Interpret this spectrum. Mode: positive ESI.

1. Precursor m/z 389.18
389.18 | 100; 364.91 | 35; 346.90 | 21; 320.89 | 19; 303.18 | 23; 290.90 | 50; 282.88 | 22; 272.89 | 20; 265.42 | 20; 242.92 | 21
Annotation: Tentative composition C19H25N4O5+. This spectrum alone may not be enough to confirm it. Retention time: 113 s.

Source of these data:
Study organism: Montastraea annularis
MS platform: maXis
Method: maXis
Title: M annularis microbial community isolates
